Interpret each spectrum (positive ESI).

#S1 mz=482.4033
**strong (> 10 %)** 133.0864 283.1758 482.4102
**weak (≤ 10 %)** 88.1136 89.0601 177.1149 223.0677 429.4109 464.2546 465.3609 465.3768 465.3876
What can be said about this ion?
By mass alone: 133.0864 C6H13O3+, 89.0601 C4H9O2+. Possible markers: 133.0864 (polyethylene glycol unit), 89.0601 (polyethylene glycol unit). No formula scored well. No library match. RT = 3.5 min

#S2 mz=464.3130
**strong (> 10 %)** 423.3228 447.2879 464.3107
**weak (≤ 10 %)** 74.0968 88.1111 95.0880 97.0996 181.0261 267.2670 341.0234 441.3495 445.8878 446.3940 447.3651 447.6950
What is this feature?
Neutral losses: NH3 to 447.2879. Ranked ion formulas (unconfirmed): C23H47NO6P+ (score 0.77, explains 47%); C28H43NNaO3+ (score 0.10, explains 47%). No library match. RT = 3.7 min

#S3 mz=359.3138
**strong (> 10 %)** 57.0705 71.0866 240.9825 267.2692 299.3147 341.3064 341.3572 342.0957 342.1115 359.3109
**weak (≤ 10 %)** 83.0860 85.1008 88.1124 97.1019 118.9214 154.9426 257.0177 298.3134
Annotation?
Fragment formulas: 341.3064 C21H41O3+, 267.2692 C18H35O+, 71.0866 C5H11+, 57.0705 C4H9+. Tentatively the lipid MG 18:0 (C21H42O4, [M+H]+). RT = 3.7 min

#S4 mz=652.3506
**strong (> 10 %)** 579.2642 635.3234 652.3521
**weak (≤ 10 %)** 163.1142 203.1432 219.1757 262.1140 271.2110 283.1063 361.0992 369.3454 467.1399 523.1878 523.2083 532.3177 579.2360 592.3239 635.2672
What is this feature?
Fragments: 635.3234 C34H53O7P2+, 579.2642 C30H45O7P2+. Best ion formula, uncertain: C34H56NO7P2+. RT = 3.8 min

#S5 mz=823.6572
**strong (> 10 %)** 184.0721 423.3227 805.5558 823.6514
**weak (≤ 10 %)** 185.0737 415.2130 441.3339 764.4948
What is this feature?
Assigned ions: 441.3339 C27H46NaO3+, 423.3227 C27H44NaO2+. Best ion formula, uncertain: C54H88NaO4+. RT = 3.8 min

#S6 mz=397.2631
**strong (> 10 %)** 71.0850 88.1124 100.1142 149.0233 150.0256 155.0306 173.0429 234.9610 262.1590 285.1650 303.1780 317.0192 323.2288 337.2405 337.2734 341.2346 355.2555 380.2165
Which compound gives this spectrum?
Neutral losses: C2H2O to 355.2555. By mass alone: 88.1124 C5H14N+, 71.0850 C5H11+. No formula scored well. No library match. RT = 3.7 min

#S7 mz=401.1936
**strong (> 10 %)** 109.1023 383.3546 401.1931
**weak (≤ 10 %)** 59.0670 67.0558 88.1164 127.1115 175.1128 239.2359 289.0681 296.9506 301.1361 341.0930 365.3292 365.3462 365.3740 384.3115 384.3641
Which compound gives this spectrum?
Best ion formula, uncertain: C21H30NaO6+. RT = 3.6 min

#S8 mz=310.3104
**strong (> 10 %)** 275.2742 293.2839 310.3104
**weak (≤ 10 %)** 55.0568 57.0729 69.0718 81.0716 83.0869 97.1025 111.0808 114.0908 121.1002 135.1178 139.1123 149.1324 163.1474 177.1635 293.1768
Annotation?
Neutral losses: NH3 to 293.2839, H2O + NH3 to 275.2742. Probably FA 20:1 amide, C20H39NO, as [M+H]+. RT = 3.6 min

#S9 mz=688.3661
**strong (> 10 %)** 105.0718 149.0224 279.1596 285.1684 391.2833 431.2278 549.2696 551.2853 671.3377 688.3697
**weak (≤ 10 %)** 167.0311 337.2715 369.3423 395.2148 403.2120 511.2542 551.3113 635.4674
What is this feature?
No formula scored well. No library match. RT = 3.8 min

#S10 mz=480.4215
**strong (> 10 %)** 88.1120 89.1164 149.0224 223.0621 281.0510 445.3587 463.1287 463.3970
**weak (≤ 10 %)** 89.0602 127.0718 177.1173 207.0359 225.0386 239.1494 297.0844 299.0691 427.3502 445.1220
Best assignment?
Neutral losses: NH3 to 463.3970. By mass alone: 89.0602 C4H9O2+, 88.1120 C5H14N+. No formula scored well. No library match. RT = 3.7 min

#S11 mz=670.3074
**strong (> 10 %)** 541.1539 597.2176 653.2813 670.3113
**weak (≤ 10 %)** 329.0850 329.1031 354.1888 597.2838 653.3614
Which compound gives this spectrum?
Neutral losses: NH3 to 653.2813. Ranked ion formulas (unconfirmed): C32H48NO14+ (score 0.60, explains 86%). The first would be C32H44O14 as [M+NH4]+. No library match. RT = 3.8 min

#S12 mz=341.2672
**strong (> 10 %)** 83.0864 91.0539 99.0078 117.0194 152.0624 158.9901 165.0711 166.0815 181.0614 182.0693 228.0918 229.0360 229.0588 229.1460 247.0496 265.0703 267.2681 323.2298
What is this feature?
Neutral losses: C2H2O3 to 267.2681. Best ion formula, uncertain: C20H37O4+. RT = 3.5 min

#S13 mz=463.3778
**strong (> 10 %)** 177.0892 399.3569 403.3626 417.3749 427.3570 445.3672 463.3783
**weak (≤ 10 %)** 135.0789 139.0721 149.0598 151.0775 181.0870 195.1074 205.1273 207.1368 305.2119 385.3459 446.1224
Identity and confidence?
Neutral losses: H2O to 445.3672, 2 H2O to 427.3570, CH2O2 to 417.3749. Best ion formula, uncertain: C29H51O4+. This scan alone may not settle the call. RT = 3.5 min

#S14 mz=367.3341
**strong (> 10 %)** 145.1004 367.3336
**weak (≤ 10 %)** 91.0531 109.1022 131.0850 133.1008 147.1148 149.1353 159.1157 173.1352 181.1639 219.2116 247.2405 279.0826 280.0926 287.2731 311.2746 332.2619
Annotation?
By mass alone: 133.1008 C10H13+, 131.0850 C10H11+, 109.1022 C8H13+. No formula scored well. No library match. RT = 3.7 min

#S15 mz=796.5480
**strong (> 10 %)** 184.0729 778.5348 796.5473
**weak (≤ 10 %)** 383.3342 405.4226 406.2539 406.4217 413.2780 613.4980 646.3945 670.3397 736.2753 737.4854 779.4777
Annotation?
Best ion formula, uncertain: C44H79NO9P+. This scan alone may not settle the call. RT = 3.6 min

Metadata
Sample origin: Rattus norvegicus
Run details: method: reversed phase LC-QTOF; genotype: high capacity runner; treatment: caloric restriction 40%; feeding state: Fast; time: 52 weeks of diet; material: plasma
Title: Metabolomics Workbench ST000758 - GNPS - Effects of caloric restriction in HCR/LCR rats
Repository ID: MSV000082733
